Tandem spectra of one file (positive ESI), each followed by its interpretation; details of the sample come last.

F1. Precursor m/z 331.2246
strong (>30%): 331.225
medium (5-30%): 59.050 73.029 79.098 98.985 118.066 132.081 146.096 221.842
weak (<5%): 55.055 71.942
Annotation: Ion formula C19H32NaO3+; adduct and structure open. This ion alone may not settle the call. RT 592 s. Collision energy 60.

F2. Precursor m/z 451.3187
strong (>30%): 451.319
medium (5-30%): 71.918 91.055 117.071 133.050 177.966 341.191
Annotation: Ion formula C28H44NaO3+; adduct and structure open. This ion alone may not settle the call. RT 605 s. Collision energy 60.

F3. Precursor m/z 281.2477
strong (>30%): 55.055 [C4H7+] 67.055 [C5H7+] 69.071 [C5H9+] 79.055 [C6H7+] 81.071 [C6H9+] 83.086 [C6H11+ (loss of C12H22O2)] 95.086 [C7H11+ (loss of C11H22O2)]
medium (5-30%): 57.071 [C4H9+] 91.055 [C7H7+ (loss of C11H26O2)] 93.071 [C7H9+ (loss of C11H24O2)] 97.065 [C6H9O+ (loss of C12H24O)] 97.102 [C7H13+ (loss of C11H20O2)] 105.071 [C8H9+ (loss of C10H24O2)] 107.086 [C8H11+ (loss of C10H22O2)] 109.102 [C8H13+ (loss of C10H20O2)] 119.086 [C9H11+ (loss of C9H22O2)] 121.101 [C9H13+ (loss of C9H20O2)] 133.101 [C10H13+ (loss of C8H20O2)]
Annotation: Ion formula C18H33O2+; adduct and structure open. Likely class: Fatty Acyls. Estimated probability 1.00. RT 592 s. Collision energy 60.

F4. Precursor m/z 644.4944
strong (>30%): 57.071 [C4H9+] 59.050 [C3H7O+] 71.086 [C5H11+] 73.029 [C3H5O2+] 87.045 [C4H7O2+] 89.060 [C4H9O2+]
medium (5-30%): 55.055 [C4H7+] 69.071 [C5H9+] 94.986 133.086 [C6H13O3+] 317.183 500.503 644.492 [C32H70NO11+ precursor]
Annotation: Tentatively CCCCCCCCCCCCOCCOCCOCCOCCOCCOCCOCCOCCOCCOCCO or a related isomer (C32H66O11, [M+NH4]+). Estimated probability 0.50. RT 600 s. Collision energy 60.
Ranked candidates for C32H66O11 [M+NH4]+: CCCCCCCCCCCCOCCOCCOCCOCCOCCOCCOCCOCCOCCOCCO (0.39) | other (0.61)

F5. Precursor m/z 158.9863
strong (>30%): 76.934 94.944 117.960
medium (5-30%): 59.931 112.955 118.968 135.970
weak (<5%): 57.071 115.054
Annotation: Likely inorganic or metal-containing ion. Estimated probability 0.80. RT 607 s. Collision energy 60.

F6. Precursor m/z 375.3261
strong (>30%): 123.044 [C7H7O2+]
medium (5-30%): 55.055 [C4H7+] 57.071 [C4H9+] 67.055 [C5H7+] 69.071 [C5H9+] 95.050 [C6H7O+]
weak (<5%): 55.019 65.039 68.998 71.086 111.044 137.060 375.327 [C25H43O2+ precursor]
Annotation: Likely formula C25H42O2 ([M+H]+, ion C25H43O2+). Estimated probability 0.70. RT 611 s. Collision energy 60.
Ranked candidates for C25H42O2 [M+H]+: 2-nonadec-1-enylbenzene-1,3-diol, CCCCCCCCCCCCCCCCCC=Cc1c(O)cccc1O (0.13) | 2-nonadecylcyclohexa-2,5-diene-1,4-dione, CCCCCCCCCCCCCCCCCCCC1=CC(=O)C=CC1=O (0.03) | other (0.84)

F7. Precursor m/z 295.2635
strong (>30%): 55.055 [C4H7+] 67.055 [C5H7+] 69.071 [C5H9+] 79.055 [C6H7+] 81.071 [C6H9+] 91.055 [C7H7+] 93.071 [C7H9+] 95.086 [C7H11+]
medium (5-30%): 57.071 [C4H9+] 83.086 [C6H11+] 97.102 [C7H13+ (loss of C12H22O2)] 105.070 [C8H9+ (loss of C11H26O2)] 107.086 [C8H11+ (loss of C11H24O2)] 109.102 [C8H13+ (loss of C11H22O2)] 119.086 [C9H11+ (loss of C10H24O2)] 133.101 [C10H13+ (loss of C9H22O2)] 245.226 263.236
Annotation: Tentatively the lipid FA 18:1;O methyl ester (C19H36O3, [M+H-H2O]+). Estimated probability 0.65. RT 598 s. Collision energy 60.

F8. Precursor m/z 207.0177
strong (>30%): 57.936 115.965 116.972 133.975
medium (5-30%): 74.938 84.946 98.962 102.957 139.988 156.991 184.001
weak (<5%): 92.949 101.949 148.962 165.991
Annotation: Likely inorganic or metal-containing ion. Estimated probability 0.80. RT 613 s. Collision energy 60.

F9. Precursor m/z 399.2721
strong (>30%): 399.272 [C20H40NaO6+ precursor]
medium (5-30%): 55.055 [C4H7+] 81.071 [C6H9+] 91.055 [C7H7+] 95.086 [C7H11+]
weak (<5%): 67.055 [C5H7+] 69.071 [C5H9+] 74.938 79.055 [C6H7+] 93.070 [C7H9+] 105.070 [C8H9+] 109.102 [C8H13+] 119.086 [C9H11+] 121.101 [C9H13+] 210.874
Annotation: Likely formula C20H40O6 ([M+Na]+, ion C20H40NaO6+). Likely class: Carboxylic acids and derivatives. This ion alone may not settle the call. Estimated probability 0.90. RT 596 s. Collision energy 60.

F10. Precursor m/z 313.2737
strong (>30%): 57.034 [C3H5O+] 57.071 [C4H9+] 71.086 [C5H11+] 313.274 [C19H37O3+ precursor]
medium (5-30%): 55.055 [C4H7+] 67.055 [C5H7+] 69.071 [C5H9+] 79.055 [C6H7+] 81.071 [C6H9+] 83.086 [C6H11+] 85.102 [C6H13+] 89.060 95.086 [C7H11+] 97.102 [C7H13+] 109.102 [C8H13+]
weak (<5%): 98.985 123.117 257.247
Annotation: Probably MG 16:0, C19H38O4, as [M+H-H2O]+. Estimated probability 0.87. RT 616 s. Collision energy 60.

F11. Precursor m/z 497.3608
strong (>30%): 98.985 155.011
medium (5-30%): 55.055 [C4H7+] 57.034 [C3H5O+] 479.350 497.364 [C30H50NaO4+ precursor]
weak (<5%): 57.071 69.071 [C5H9+] 191.104
Annotation: Best ion formula, uncertain: C30H50NaO4+. A better scan would help confirm this. Estimated probability 0.70. RT 598 s. Collision energy 60.

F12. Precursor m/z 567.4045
strong (>30%): 55.055 [C4H7+] 67.055 [C5H7+] 79.055 [C6H7+] 81.071 [C6H9+] 91.055 [C7H7+] 93.071 [C7H9+] 95.086 [C7H11+] 105.070 [C8H9+] 107.086 [C8H11+] 109.102 [C8H13+] 119.086 [C9H11+] 133.101 [C10H13+]
medium (5-30%): 101.024 [C4H5O3+] 121.102 [C9H13+] 127.039 [C6H7O3+] 131.086 [C10H11+] 159.117 [C12H15+] 201.164
Annotation: Best ion formula, uncertain: C36H55O5+. Estimated probability 0.80. RT 617 s. Collision energy 60.

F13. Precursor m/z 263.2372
strong (>30%): 55.055 [C4H7+] 67.055 [C5H7+ (loss of C13H24O)] 79.055 [C6H7+ (loss of C12H24O)] 81.071 [C6H9+ (loss of C12H22O)] 91.055 [C7H7+ (loss of C11H24O)] 95.086 [C7H11+ (loss of C11H20O)]
medium (5-30%): 57.071 [C4H9+] 69.071 [C5H9+ (loss of C13H22O)] 93.071 [C7H9+ (loss of C11H22O)] 95.050 [C6H7O+ (loss of C12H24)] 105.070 [C8H9+ (loss of C10H22O)] 107.086 [C8H11+ (loss of C10H20O)] 109.102 [C8H13+ (loss of C10H18O)] 119.086 [C9H11+ (loss of C9H20O)] 121.102 [C9H13+ (loss of C9H18O)] 133.101 [C10H13+ (loss of C8H18O)] 245.227 263.237 [C18H31O+ precursor]
Annotation: Ion formula C18H31O+; adduct and structure open. Likely class: Fatty Acyls. Estimated probability 1.00. RT 598 s. Collision energy 60.

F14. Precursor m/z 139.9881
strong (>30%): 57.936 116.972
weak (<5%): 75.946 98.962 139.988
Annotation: Likely inorganic or metal-containing ion. Estimated probability 0.80. RT 617 s. Collision energy 60.

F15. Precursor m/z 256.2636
strong (>30%): 57.071 [C4H9+ (loss of C12H25NO)] 256.263 [C16H34NO+ precursor]
medium (5-30%): 55.055 [C4H7+] 60.045 [C2H6NO+ (loss of C14H28)] 69.071 [C5H9+ (loss of C11H25NO)] 71.086 [C5H11+ (loss of C11H23NO)] 74.061 [C3H8NO+ (loss of C13H26)] 88.076 [C4H10NO+ (loss of C12H24)] 102.092 [C5H12NO+ (loss of C11H22)]
weak (<5%): 55.019 57.035 [C3H5O+ (loss of C13H29N)] 67.055 [C5H7+ (loss of C11H27NO)] 71.050 [C4H7O+ (loss of C12H27N)] 72.045 81.071 83.086 [C6H11+ (loss of C10H23NO)] 85.102 114.979
Annotation: [M+H]+ of C16H33NO; probably Palmitamide, CCCCCCCCCCCCCCCC(N)=O or a near isomer. Likely class: Fatty Acyls. Estimated probability 0.84. RT 609 s. Collision energy 60.
Ranked candidates for C16H33NO [M+H]+: Palmitamide, CCCCCCCCCCCCCCCC(N)=O (0.84) | other (0.16)

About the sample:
Instrument: Thermo Q Exactive Orbitrap
Sample metadata: run type: pooled QC; material: Feces; duration: 2 weeks; chromatography: Reversed phase; ACQUITY UPLC HSS T3 (100 x 2.1mm, 1.8um)
Title: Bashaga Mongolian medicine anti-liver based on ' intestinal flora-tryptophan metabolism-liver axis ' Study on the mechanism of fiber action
